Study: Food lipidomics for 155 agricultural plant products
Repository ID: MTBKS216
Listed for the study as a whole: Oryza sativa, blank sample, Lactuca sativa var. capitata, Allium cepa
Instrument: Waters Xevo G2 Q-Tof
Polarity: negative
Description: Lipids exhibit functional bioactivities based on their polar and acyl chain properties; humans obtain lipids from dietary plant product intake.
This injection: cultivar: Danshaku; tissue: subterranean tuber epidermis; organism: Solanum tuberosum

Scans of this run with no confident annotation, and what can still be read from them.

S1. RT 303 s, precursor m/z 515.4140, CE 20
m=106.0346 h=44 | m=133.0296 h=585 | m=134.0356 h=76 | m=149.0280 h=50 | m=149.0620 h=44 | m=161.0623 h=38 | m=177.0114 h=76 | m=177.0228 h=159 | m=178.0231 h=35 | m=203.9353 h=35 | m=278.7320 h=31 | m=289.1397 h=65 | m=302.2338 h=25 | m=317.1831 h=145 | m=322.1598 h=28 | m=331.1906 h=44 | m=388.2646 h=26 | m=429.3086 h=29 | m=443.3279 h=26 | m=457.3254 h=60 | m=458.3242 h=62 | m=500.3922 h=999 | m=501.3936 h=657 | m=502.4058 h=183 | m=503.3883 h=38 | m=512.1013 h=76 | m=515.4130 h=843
Tentatively tricosyl 3-(4-hydroxy-3-methoxyphenyl)prop-2-enoate, CCCCCCCCCCCCCCCCCCCCCCCOC(=O)C=Cc1ccc(O)c(OC)c1 or a related isomer (C33H56O4, [M-H]-). (p = 0.52).
Peak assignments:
- 133.0296: C8H5O2-
- 149.0620: C9H9O2-
- 331.1906: C20H27O4-
- 501.3936: C32H53O4- (loss of CH2)
- 515.4130: C33H55O4- precursor
Candidates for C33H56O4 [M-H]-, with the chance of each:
- tricosyl 3-(4-hydroxy-3-methoxyphenyl)prop-2-enoate, CCCCCCCCCCCCCCCCCCCCCCCOC(=O)C=Cc1ccc(O)c(OC)c1: 16%
- 12-methyldocosyl 3-(4-hydroxy-3-methoxyphenyl)prop-2-enoate, CCCCCCCCCCC(C)CCCCCCCCCCCOC(=O)C=Cc1ccc(O)c(OC)c1: 11%
- other: 73%

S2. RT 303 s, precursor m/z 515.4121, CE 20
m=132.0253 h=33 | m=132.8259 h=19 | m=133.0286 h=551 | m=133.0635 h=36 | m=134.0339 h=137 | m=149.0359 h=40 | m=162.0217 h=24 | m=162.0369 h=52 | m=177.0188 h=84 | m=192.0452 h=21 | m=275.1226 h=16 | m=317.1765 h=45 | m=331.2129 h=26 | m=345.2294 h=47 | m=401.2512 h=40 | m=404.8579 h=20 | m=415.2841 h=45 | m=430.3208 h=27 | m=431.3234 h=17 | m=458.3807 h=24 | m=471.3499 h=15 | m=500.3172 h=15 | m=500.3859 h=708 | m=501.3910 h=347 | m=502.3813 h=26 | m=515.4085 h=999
Ion C33H55O4-, likely [M-H]- of C33H56O4; structure open. (p = 0.70).
Peak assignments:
- 133.0286: C8H5O2-
- 177.0188: C9H5O4-
- 317.1765: C19H25O4-
- 415.2841: C26H39O4-
- 515.4085: C33H55O4- precursor
Candidates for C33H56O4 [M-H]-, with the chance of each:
- tricosyl 3-(4-hydroxy-3-methoxyphenyl)prop-2-enoate, CCCCCCCCCCCCCCCCCCCCCCCOC(=O)C=Cc1ccc(O)c(OC)c1: 21%
- 12-methyldocosyl 3-(4-hydroxy-3-methoxyphenyl)prop-2-enoate, CCCCCCCCCCC(C)CCCCCCCCCCCOC(=O)C=Cc1ccc(O)c(OC)c1: 7%
- other: 72%

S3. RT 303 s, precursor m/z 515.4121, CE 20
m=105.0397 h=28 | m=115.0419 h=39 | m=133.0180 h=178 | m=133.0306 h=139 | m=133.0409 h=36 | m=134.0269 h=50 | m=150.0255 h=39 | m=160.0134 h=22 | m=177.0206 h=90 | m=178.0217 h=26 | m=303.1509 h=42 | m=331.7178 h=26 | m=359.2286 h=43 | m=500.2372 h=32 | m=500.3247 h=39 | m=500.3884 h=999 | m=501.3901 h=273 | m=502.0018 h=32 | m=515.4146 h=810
Best ion formula, uncertain: C33H55O4-. (p = 0.55).
Peak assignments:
- 133.0306: C8H5O2-
- 177.0206: C9H5O4-
- 515.4146: C33H55O4- precursor
Candidates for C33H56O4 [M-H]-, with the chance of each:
- tricosyl 3-(4-hydroxy-3-methoxyphenyl)prop-2-enoate, CCCCCCCCCCCCCCCCCCCCCCCOC(=O)C=Cc1ccc(O)c(OC)c1: 23%
- 12-methyldocosyl 3-(4-hydroxy-3-methoxyphenyl)prop-2-enoate, CCCCCCCCCCC(C)CCCCCCCCCCCOC(=O)C=Cc1ccc(O)c(OC)c1: 4%
- other: 73%

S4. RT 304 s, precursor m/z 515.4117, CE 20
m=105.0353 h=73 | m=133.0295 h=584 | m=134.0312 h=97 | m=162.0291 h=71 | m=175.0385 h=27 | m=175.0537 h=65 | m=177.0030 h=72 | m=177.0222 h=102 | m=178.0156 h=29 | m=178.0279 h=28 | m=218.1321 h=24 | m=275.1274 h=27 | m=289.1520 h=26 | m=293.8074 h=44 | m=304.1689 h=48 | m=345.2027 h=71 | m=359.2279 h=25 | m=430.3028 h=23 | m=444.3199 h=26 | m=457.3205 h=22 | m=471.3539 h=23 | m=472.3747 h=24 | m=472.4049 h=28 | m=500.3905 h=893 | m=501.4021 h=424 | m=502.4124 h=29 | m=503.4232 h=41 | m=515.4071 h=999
Best ion formula, uncertain: C33H55O4-. A better scan would help confirm this. (p = 0.69).
Peak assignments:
- 105.0353: C7H5O-
- 133.0295: C8H5O2-
- 515.4071: C33H55O4- precursor
Candidates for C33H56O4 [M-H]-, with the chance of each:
- tricosyl 3-(4-hydroxy-3-methoxyphenyl)prop-2-enoate, CCCCCCCCCCCCCCCCCCCCCCCOC(=O)C=Cc1ccc(O)c(OC)c1: 13%
- 12-methyldocosyl 3-(4-hydroxy-3-methoxyphenyl)prop-2-enoate, CCCCCCCCCCC(C)CCCCCCCCCCCOC(=O)C=Cc1ccc(O)c(OC)c1: 5%
- other: 82%

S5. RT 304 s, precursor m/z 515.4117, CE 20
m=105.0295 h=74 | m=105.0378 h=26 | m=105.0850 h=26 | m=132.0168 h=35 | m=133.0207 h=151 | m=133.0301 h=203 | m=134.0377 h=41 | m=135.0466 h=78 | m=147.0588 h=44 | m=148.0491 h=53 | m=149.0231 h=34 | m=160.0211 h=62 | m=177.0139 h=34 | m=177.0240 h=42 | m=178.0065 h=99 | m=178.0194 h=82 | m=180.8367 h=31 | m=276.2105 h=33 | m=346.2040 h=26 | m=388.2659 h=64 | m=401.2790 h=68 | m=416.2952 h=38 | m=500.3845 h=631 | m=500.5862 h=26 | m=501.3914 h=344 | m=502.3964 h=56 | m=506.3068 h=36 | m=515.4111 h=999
Best ion formula, uncertain: C33H55O4-. (p = 0.56).
Peak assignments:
- 133.0301: C8H5O2-
- 135.0466: C8H7O2-
- 149.0231: C8H5O3-
- 501.3914: C32H53O4- (loss of CH2)
- 515.4111: C33H55O4- precursor
Candidates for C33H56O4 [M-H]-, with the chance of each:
- tricosyl 3-(4-hydroxy-3-methoxyphenyl)prop-2-enoate, CCCCCCCCCCCCCCCCCCCCCCCOC(=O)C=Cc1ccc(O)c(OC)c1: 34%
- other: 66%

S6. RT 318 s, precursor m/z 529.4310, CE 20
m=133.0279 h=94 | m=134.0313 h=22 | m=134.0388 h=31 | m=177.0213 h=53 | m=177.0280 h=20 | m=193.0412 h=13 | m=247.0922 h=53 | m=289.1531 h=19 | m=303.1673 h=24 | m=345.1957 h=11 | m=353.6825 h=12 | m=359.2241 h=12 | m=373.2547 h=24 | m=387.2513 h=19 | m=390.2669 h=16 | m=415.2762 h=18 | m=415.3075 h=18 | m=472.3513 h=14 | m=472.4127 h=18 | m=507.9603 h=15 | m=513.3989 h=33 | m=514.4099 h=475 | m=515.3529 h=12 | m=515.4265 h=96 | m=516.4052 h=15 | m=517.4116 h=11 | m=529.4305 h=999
Best ion formula, uncertain: C34H57O4-. A better scan would help confirm this.

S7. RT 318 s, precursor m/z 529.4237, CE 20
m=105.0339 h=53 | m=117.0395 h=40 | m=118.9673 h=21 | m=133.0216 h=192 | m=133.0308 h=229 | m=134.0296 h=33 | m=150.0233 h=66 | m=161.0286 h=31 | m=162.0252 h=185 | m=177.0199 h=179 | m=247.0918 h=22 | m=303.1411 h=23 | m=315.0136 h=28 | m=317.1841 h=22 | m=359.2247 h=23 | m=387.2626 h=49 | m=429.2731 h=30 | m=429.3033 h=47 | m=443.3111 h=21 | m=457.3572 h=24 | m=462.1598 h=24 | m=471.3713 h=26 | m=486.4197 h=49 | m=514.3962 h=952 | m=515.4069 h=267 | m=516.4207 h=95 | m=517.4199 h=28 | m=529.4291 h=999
Best ion formula, uncertain: C34H57O4-. A better scan would help confirm this.

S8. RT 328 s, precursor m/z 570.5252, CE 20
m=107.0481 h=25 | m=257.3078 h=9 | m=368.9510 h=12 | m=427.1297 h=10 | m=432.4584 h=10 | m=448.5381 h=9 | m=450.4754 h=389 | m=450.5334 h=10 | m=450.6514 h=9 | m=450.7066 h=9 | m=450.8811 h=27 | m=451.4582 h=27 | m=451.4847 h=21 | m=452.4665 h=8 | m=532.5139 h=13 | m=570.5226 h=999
Ion formula C38H68NO2-; adduct and structure open. A better scan would help confirm this.

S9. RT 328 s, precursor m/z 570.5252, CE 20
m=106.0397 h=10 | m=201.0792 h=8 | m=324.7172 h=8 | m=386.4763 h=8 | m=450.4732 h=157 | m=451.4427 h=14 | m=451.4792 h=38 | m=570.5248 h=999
Ion formula C38H68NO2-; adduct and structure open.

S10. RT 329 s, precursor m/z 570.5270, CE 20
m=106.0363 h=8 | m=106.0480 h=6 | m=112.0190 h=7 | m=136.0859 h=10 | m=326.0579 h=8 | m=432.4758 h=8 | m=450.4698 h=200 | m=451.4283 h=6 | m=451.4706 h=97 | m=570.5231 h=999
Tentatively N-[2-(4-hydroxyphenyl)ethyl]triacontanamide, CCCCCCCCCCCCCCCCCCCCCCCCCCCCCC(=O)NCCc1ccc(O)cc1 or a related isomer (C38H69NO2, [M-H]-). (p = 0.68).
Peak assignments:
- 450.4698: C30H60NO-
- 570.5231: C38H68NO2- precursor
Candidates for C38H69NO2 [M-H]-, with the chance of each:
- N-[2-(4-hydroxyphenyl)ethyl]triacontanamide, CCCCCCCCCCCCCCCCCCCCCCCCCCCCCC(=O)NCCc1ccc(O)cc1: 18%
- other: 82%

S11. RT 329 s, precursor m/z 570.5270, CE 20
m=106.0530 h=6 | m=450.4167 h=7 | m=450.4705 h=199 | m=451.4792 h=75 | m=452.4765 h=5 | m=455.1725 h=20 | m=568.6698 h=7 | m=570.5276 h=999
Tentatively N-[2-(4-hydroxyphenyl)ethyl]triacontanamide, CCCCCCCCCCCCCCCCCCCCCCCCCCCCCC(=O)NCCc1ccc(O)cc1 or a related isomer (C38H69NO2, [M-H]-). Class: Phenols. (p = 0.56).
Peak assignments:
- 450.4705: C30H60NO-
- 570.5276: C38H68NO2- precursor
Candidates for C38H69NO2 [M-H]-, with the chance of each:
- N-[2-(4-hydroxyphenyl)ethyl]triacontanamide, CCCCCCCCCCCCCCCCCCCCCCCCCCCCCC(=O)NCCc1ccc(O)cc1: 56%
- other: 44%

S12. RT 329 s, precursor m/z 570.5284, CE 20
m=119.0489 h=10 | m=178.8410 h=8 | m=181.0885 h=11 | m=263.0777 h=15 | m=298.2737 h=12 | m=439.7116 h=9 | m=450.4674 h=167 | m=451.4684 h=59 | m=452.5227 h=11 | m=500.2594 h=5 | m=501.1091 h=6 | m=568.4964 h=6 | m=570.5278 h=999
[M-H]- of C38H69NO2; probably N-[2-(4-hydroxyphenyl)ethyl]triacontanamide, CCCCCCCCCCCCCCCCCCCCCCCCCCCCCC(=O)NCCc1ccc(O)cc1 or a near isomer. Class: Phenols. (p = 0.73).
Peak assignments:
- 119.0489: C8H7O-
- 298.2737: C18H36NO2-
- 450.4674: C30H60NO-
- 570.5278: C38H68NO2- precursor
Candidates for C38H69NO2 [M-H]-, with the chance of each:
- N-[2-(4-hydroxyphenyl)ethyl]triacontanamide, CCCCCCCCCCCCCCCCCCCCCCCCCCCCCC(=O)NCCc1ccc(O)cc1: 73%
- other: 27%

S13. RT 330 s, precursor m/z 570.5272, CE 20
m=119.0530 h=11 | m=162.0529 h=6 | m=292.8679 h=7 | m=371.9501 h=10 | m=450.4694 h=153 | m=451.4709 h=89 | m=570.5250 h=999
Tentatively N-[2-(4-hydroxyphenyl)ethyl]triacontanamide, CCCCCCCCCCCCCCCCCCCCCCCCCCCCCC(=O)NCCc1ccc(O)cc1 or a related isomer (C38H69NO2, [M-H]-). Class: Phenols. A better scan would help confirm this. (p = 0.53).
Peak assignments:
- 450.4694: C30H60NO-
- 570.5250: C38H68NO2- precursor
Candidates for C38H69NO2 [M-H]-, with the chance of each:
- N-[2-(4-hydroxyphenyl)ethyl]triacontanamide, CCCCCCCCCCCCCCCCCCCCCCCCCCCCCC(=O)NCCc1ccc(O)cc1: 53%
- other: 47%

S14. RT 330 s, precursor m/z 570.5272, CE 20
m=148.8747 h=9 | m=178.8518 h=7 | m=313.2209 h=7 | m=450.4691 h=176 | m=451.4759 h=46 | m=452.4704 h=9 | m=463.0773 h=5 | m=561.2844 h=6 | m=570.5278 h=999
Tentatively N-[2-(4-hydroxyphenyl)ethyl]triacontanamide, CCCCCCCCCCCCCCCCCCCCCCCCCCCCCC(=O)NCCc1ccc(O)cc1 or a related isomer (C38H69NO2, [M-H]-). Class: Phenols. (p = 0.56).
Peak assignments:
- 450.4691: C30H60NO-
- 570.5278: C38H68NO2- precursor
Candidates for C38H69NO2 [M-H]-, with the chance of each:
- N-[2-(4-hydroxyphenyl)ethyl]triacontanamide, CCCCCCCCCCCCCCCCCCCCCCCCCCCCCC(=O)NCCc1ccc(O)cc1: 56%
- other: 44%

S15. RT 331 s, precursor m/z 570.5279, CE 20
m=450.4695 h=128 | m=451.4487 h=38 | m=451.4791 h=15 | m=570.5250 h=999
[M-H]- of C38H69NO2; probably N-[2-(4-hydroxyphenyl)ethyl]triacontanamide, CCCCCCCCCCCCCCCCCCCCCCCCCCCCCC(=O)NCCc1ccc(O)cc1 or a near isomer. (p = 0.78).
Peak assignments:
- 450.4695: C30H60NO-
- 451.4487: C30H59O2-
- 570.5250: C38H68NO2- precursor
Candidates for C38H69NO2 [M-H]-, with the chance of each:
- N-[2-(4-hydroxyphenyl)ethyl]triacontanamide, CCCCCCCCCCCCCCCCCCCCCCCCCCCCCC(=O)NCCc1ccc(O)cc1: 46%
- CCCCCCCCCCCCCCCCCCCCCCCCCCCCCC(=O)NCCc1cccc(O)c1 (in silico): 6%
- other: 48%

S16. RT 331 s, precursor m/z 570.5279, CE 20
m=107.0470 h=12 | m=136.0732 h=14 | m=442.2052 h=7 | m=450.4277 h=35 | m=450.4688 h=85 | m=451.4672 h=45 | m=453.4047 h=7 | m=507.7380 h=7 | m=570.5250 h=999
Tentatively N-[2-(4-hydroxyphenyl)ethyl]triacontanamide, CCCCCCCCCCCCCCCCCCCCCCCCCCCCCC(=O)NCCc1ccc(O)cc1 or a related isomer (C38H69NO2, [M-H]-). Class: Phenols. (p = 0.53).
Peak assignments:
- 450.4277: C29H56NO2-
- 450.4688: C30H60NO-
- 570.5250: C38H68NO2- precursor
Candidates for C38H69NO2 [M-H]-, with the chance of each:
- N-[2-(4-hydroxyphenyl)ethyl]triacontanamide, CCCCCCCCCCCCCCCCCCCCCCCCCCCCCC(=O)NCCc1ccc(O)cc1: 53%
- other: 47%

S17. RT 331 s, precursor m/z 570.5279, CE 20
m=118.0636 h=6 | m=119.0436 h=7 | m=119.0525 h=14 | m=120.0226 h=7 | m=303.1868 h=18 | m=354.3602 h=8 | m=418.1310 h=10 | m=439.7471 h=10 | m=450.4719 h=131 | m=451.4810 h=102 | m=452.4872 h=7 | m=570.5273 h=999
Best ion formula, uncertain: C38H68NO2-. A better scan would help confirm this.

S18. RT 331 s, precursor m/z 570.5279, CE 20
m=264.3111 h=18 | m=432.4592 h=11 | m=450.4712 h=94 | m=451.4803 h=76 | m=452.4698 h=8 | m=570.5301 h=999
Tentatively N-[2-(4-hydroxyphenyl)ethyl]triacontanamide, CCCCCCCCCCCCCCCCCCCCCCCCCCCCCC(=O)NCCc1ccc(O)cc1 or a related isomer (C38H69NO2, [M-H]-). (p = 0.52).
Peak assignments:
- 432.4592: C30H58N-
- 450.4712: C30H60NO-
- 570.5301: C38H68NO2- precursor
Candidates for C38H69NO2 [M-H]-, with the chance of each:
- N-[2-(4-hydroxyphenyl)ethyl]triacontanamide, CCCCCCCCCCCCCCCCCCCCCCCCCCCCCC(=O)NCCc1ccc(O)cc1: 52%
- CCCCCCCCCCCCCCCCCCCCCCCCCCCCCC(=O)NCCc1cccc(O)c1 (in silico): 5%
- other: 43%

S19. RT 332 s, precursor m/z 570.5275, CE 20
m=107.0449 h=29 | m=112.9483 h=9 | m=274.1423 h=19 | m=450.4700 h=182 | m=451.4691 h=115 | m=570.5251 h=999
[M-H]- of C38H69NO2; probably N-[2-(4-hydroxyphenyl)ethyl]triacontanamide, CCCCCCCCCCCCCCCCCCCCCCCCCCCCCC(=O)NCCc1ccc(O)cc1 or a near isomer. (p = 0.78).
Peak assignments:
- 450.4700: C30H60NO-
- 570.5251: C38H68NO2- precursor
Candidates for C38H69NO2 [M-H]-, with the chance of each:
- N-[2-(4-hydroxyphenyl)ethyl]triacontanamide, CCCCCCCCCCCCCCCCCCCCCCCCCCCCCC(=O)NCCc1ccc(O)cc1: 46%
- CCCCCCCCCCCCCCCCCCCCCCCCCCCCCC(=O)NCCc1cccc(O)c1 (in silico): 5%
- other: 49%
